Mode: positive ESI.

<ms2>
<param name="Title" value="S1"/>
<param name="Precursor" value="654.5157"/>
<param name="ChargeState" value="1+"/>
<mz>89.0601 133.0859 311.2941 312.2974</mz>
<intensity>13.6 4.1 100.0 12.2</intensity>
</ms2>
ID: Fragments with one fitting formula: 89.0601 C4H9O2+. Formula: undetermined. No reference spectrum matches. RT 8.3 min.

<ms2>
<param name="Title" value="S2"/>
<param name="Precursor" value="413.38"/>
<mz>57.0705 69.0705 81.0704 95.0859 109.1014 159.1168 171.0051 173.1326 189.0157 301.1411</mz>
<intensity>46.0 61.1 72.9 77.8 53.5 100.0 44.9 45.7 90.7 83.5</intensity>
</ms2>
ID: Fragments with one fitting formula: 173.1326 C13H17+, 159.1168 C12H15+, 109.1014 C8H13+, 95.0859 C7H11+, 81.0704 C6H9+, 69.0705 C5H9+. Formula: undetermined. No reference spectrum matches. RT 8.3 min.

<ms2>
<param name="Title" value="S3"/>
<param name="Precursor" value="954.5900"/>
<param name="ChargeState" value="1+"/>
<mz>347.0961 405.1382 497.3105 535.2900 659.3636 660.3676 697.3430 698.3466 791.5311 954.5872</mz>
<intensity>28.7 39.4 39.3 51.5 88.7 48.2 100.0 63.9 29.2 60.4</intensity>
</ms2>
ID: Formula: undetermined. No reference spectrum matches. RT 8.2 min.

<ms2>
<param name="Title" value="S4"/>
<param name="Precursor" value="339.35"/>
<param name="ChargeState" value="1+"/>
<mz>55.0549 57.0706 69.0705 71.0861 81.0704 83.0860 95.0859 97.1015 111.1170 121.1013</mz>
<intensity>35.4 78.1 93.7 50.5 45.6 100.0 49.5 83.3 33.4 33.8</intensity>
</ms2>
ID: Fragments with one fitting formula: 111.1170 C8H15+, 97.1015 C7H13+, 95.0859 C7H11+, 83.0860 C6H11+, 81.0704 C6H9+, 71.0861 C5H11+, 69.0705 C5H9+. Formula: undetermined. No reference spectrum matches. RT 8.4 min.

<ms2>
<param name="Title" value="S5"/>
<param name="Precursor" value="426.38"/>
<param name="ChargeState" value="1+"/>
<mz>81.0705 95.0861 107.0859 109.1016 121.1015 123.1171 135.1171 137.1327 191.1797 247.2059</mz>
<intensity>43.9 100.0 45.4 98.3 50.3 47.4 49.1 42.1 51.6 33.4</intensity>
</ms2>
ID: Fragments with one fitting formula: 137.1327 C10H17+, 123.1171 C9H15+, 109.1016 C8H13+, 107.0859 C8H11+, 95.0861 C7H11+, 81.0705 C6H9+. Formula: undetermined. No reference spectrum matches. RT 8.4 min.

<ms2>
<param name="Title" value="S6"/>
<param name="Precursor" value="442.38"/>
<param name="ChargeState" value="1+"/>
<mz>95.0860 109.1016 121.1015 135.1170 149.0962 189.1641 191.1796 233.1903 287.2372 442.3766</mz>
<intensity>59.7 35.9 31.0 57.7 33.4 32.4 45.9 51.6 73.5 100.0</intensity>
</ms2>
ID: Fragments with one fitting formula: 149.0962 C10H13O+, 109.1016 C8H13+, 95.0860 C7H11+. Formula: undetermined. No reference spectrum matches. RT 8.2 min.

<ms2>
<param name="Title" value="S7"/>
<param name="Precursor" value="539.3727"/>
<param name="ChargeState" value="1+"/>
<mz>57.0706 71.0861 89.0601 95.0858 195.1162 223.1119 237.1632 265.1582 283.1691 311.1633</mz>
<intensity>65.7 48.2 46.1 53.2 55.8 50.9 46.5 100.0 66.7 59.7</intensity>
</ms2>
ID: Fragments with one fitting formula: 95.0858 C7H11+, 89.0601 C4H9O2+, 71.0861 C5H11+. Formula: undetermined. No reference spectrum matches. RT 8.1 min.

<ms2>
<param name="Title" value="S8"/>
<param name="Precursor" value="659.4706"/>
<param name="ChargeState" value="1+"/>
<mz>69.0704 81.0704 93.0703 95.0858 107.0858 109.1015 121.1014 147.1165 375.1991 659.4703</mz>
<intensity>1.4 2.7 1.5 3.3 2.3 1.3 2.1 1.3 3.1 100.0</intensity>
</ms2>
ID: Fragments with one fitting formula: 109.1015 C8H13+, 107.0858 C8H11+, 95.0858 C7H11+, 93.0703 C7H9+, 81.0704 C6H9+, 69.0704 C5H9+. Formula: undetermined. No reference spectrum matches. RT 8.3 min.

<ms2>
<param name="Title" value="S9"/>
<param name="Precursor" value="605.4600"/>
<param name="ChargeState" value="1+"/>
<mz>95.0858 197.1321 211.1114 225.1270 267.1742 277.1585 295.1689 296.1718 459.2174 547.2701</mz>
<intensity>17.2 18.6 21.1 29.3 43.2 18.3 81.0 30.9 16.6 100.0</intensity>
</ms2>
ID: Fragments with one fitting formula: 95.0858 C7H11+. Formula: undetermined. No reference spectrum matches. RT 8.2 min.

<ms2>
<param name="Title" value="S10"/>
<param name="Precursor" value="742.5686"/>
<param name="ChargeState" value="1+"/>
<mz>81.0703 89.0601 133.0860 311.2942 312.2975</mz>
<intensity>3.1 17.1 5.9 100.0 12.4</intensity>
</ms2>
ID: Fragments with one fitting formula: 89.0601 C4H9O2+. Formula: undetermined. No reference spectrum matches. RT 8.3 min.

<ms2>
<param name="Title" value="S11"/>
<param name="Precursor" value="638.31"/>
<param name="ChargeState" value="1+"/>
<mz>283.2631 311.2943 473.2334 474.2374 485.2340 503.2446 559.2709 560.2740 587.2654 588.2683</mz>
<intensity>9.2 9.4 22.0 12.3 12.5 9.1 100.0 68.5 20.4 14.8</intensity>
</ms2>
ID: Formula: undetermined. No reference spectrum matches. RT 8.1 min.

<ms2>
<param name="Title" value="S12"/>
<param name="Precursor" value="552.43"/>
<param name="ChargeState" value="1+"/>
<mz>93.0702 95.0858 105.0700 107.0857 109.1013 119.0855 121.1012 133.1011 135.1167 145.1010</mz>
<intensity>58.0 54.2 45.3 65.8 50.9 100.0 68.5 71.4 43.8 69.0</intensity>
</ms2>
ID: Fragments with one fitting formula: 119.0855 C9H11+, 109.1013 C8H13+, 107.0857 C8H11+, 105.0700 C8H9+, 95.0858 C7H11+, 93.0702 C7H9+. Formula: undetermined. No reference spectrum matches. RT 8.1 min.

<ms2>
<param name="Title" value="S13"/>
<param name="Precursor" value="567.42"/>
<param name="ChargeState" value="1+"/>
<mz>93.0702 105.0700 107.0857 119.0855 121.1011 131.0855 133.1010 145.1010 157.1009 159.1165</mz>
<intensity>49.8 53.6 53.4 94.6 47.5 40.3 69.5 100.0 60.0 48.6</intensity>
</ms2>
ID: Fragments with one fitting formula: 159.1165 C12H15+, 157.1009 C12H13+, 131.0855 C10H11+, 119.0855 C9H11+, 107.0857 C8H11+, 105.0700 C8H9+, 93.0702 C7H9+. Formula: undetermined. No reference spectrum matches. RT 8.1 min.

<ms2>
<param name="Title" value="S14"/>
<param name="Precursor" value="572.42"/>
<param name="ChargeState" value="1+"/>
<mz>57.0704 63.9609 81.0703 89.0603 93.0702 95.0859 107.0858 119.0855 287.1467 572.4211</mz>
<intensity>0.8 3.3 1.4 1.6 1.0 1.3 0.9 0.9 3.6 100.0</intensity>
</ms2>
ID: Fragments with one fitting formula: 119.0855 C9H11+, 107.0858 C8H11+, 95.0859 C7H11+, 93.0702 C7H9+, 89.0603 C4H9O2+, 81.0703 C6H9+, 57.0704 C4H9+. Formula: undetermined. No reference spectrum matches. RT 8.4 min.

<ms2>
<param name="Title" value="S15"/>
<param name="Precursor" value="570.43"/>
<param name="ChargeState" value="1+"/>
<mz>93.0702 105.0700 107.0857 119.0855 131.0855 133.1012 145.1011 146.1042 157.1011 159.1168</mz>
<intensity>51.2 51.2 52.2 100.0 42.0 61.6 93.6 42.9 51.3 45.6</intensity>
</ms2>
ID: Fragments with one fitting formula: 159.1168 C12H15+, 157.1011 C12H13+, 131.0855 C10H11+, 119.0855 C9H11+, 107.0857 C8H11+, 105.0700 C8H9+, 93.0702 C7H9+. Formula: undetermined. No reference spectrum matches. RT 8.1 min.

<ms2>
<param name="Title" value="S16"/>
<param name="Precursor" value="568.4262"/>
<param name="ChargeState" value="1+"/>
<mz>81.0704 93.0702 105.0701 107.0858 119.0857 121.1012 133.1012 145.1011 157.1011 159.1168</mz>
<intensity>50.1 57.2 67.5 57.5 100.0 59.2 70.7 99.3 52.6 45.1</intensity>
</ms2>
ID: Fragments with one fitting formula: 159.1168 C12H15+, 157.1011 C12H13+, 119.0857 C9H11+, 107.0858 C8H11+, 105.0701 C8H9+, 93.0702 C7H9+, 81.0704 C6H9+. Formula: undetermined. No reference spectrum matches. RT 8.4 min.

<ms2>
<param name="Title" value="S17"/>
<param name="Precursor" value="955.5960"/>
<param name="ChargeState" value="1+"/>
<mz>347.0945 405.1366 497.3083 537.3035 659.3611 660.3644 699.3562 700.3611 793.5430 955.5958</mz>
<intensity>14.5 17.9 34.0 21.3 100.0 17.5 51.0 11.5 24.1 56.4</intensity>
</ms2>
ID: Formula: undetermined. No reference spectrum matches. RT 8.4 min.

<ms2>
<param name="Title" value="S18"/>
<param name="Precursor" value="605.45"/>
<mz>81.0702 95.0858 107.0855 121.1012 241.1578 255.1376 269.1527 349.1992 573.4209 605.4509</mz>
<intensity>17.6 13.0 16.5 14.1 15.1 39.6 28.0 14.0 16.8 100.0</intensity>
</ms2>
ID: Fragments with one fitting formula: 107.0855 C8H11+, 95.0858 C7H11+, 81.0702 C6H9+. Formula: undetermined. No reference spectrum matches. RT 8.3 min.

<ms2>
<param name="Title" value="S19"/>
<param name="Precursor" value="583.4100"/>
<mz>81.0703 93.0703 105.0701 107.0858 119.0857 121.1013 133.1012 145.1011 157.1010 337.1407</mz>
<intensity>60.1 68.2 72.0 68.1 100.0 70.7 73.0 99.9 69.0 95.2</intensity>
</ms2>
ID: Fragments with one fitting formula: 157.1010 C12H13+, 119.0857 C9H11+, 107.0858 C8H11+, 105.0701 C8H9+, 93.0703 C7H9+, 81.0703 C6H9+. Formula: undetermined. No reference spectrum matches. RT 8.1 min.

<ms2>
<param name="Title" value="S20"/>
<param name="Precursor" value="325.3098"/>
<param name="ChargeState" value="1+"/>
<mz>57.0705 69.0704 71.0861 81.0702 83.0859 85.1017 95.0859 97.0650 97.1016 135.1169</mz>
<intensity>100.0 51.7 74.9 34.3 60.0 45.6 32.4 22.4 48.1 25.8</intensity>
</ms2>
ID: Fragments with one fitting formula: 97.1016 C7H13+, 97.0650 C6H9O+, 95.0859 C7H11+, 85.1017 C6H13+, 83.0859 C6H11+, 81.0702 C6H9+, 71.0861 C5H11+, 69.0704 C5H9+. Formula: undetermined. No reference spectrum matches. RT 8.4 min.

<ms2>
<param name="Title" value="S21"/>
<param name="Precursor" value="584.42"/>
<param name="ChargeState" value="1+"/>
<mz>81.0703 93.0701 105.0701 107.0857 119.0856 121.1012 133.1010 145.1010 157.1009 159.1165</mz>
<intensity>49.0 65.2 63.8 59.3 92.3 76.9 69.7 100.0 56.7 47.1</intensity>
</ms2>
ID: Fragments with one fitting formula: 157.1009 C12H13+, 119.0856 C9H11+, 107.0857 C8H11+, 105.0701 C8H9+, 93.0701 C7H9+, 81.0703 C6H9+. Formula: undetermined. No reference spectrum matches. RT 8.1 min.

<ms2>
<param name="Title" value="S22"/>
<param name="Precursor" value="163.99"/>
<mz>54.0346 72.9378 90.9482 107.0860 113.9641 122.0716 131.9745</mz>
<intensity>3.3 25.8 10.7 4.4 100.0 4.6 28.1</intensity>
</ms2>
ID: Likely inorganic or metal-containing ion. RT 8.0 min.

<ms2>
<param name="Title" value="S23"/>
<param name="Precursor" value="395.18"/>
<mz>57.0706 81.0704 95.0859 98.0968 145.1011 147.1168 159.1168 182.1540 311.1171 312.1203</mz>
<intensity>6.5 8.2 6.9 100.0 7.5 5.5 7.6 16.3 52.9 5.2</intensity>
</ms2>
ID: Fragments with one fitting formula: 159.1168 C12H15+, 147.1168 C11H15+, 98.0968 C6H12N+, 95.0859 C7H11+, 81.0704 C6H9+. Formula: undetermined. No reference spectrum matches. RT 8.2 min.

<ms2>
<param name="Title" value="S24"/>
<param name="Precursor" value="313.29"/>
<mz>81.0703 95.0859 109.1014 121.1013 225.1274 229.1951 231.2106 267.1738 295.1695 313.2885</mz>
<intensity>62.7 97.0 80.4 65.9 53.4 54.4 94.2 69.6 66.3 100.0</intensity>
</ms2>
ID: Fragments with one fitting formula: 109.1014 C8H13+, 95.0859 C7H11+, 81.0703 C6H9+. Formula: undetermined. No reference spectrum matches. RT 8.2 min.

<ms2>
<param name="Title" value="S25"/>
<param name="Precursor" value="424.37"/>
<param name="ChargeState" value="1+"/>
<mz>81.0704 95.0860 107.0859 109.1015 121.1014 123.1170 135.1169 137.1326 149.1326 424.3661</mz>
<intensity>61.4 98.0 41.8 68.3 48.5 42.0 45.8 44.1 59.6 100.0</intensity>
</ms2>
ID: Fragments with one fitting formula: 149.1326 C11H17+, 137.1326 C10H17+, 123.1170 C9H15+, 109.1015 C8H13+, 107.0859 C8H11+, 95.0860 C7H11+, 81.0704 C6H9+. Formula: undetermined. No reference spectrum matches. RT 8.3 min.

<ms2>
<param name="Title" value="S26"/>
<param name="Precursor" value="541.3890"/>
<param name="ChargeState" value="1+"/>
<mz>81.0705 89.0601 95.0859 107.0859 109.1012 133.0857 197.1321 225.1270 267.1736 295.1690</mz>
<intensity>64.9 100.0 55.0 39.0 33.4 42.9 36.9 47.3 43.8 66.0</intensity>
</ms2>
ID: Fragments with one fitting formula: 109.1012 C8H13+, 107.0859 C8H11+, 95.0859 C7H11+, 89.0601 C4H9O2+, 81.0705 C6H9+. Formula: undetermined. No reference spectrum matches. RT 8.2 min.

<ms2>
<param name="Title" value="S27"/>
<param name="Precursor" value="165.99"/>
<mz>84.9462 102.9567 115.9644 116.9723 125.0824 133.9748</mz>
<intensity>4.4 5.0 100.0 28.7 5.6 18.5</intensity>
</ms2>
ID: Likely inorganic or metal-containing ion. RT 8.0 min.

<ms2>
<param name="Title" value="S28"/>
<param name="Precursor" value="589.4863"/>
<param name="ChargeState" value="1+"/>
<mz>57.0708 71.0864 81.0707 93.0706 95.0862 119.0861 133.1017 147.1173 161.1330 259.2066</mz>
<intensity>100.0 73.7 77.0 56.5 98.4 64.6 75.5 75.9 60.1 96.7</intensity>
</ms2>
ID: Fragments with one fitting formula: 161.1330 C12H17+, 147.1173 C11H15+, 119.0861 C9H11+. Formula: undetermined. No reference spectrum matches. RT 8.2 min.

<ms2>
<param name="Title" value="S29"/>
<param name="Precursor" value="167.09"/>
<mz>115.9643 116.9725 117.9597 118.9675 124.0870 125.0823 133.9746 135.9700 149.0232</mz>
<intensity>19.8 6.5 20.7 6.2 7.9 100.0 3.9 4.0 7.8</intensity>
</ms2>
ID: Fragments with one fitting formula: 125.0823 C5H9N4+. Formula: undetermined. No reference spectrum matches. RT 8.3 min.

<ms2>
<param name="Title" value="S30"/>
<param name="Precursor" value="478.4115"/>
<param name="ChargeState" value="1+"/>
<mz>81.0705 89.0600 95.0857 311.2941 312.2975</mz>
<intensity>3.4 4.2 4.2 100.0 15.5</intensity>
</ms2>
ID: Formula: undetermined. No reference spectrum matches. RT 8.4 min.

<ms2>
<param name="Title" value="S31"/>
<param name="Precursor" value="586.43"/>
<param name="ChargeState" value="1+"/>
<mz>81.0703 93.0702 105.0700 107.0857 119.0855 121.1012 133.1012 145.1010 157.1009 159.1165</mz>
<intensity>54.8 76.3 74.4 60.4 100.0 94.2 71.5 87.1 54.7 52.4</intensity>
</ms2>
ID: Fragments with one fitting formula: 157.1009 C12H13+, 119.0855 C9H11+, 107.0857 C8H11+, 105.0700 C8H9+, 93.0702 C7H9+, 81.0703 C6H9+. Formula: undetermined. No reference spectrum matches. RT 8.1 min.

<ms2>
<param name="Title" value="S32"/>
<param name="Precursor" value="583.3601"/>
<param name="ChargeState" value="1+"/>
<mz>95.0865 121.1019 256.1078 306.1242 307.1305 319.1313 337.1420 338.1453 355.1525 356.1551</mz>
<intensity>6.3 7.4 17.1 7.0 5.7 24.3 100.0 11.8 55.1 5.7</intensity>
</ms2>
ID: Formula: undetermined. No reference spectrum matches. RT 8.2 min.

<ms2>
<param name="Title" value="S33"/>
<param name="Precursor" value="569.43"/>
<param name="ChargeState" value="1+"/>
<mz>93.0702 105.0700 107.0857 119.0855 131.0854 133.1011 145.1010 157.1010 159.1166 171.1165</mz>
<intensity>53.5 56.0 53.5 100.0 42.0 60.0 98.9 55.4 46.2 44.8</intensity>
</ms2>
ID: Fragments with one fitting formula: 171.1165 C13H15+, 159.1166 C12H15+, 157.1010 C12H13+, 131.0854 C10H11+, 119.0855 C9H11+, 107.0857 C8H11+, 105.0700 C8H9+, 93.0702 C7H9+. Formula: undetermined. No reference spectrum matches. RT 8.1 min.

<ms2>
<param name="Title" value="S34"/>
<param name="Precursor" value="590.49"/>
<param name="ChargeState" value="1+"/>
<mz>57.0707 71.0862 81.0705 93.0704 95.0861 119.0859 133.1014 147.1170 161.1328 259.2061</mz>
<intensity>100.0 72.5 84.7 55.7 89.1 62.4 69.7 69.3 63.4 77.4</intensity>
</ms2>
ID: Fragments with one fitting formula: 161.1328 C12H17+, 147.1170 C11H15+, 119.0859 C9H11+, 95.0861 C7H11+, 93.0704 C7H9+, 81.0705 C6H9+. Formula: undetermined. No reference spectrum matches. RT 8.2 min.

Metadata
Sample origin: Euphorbiaceae
Acquired on: Q-Exactive Plus
Preparation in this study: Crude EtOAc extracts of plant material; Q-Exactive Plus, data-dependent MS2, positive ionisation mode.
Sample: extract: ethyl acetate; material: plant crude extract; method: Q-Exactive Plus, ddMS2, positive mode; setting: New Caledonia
Study: New Caledonian Euphorbiaceae part1
Repository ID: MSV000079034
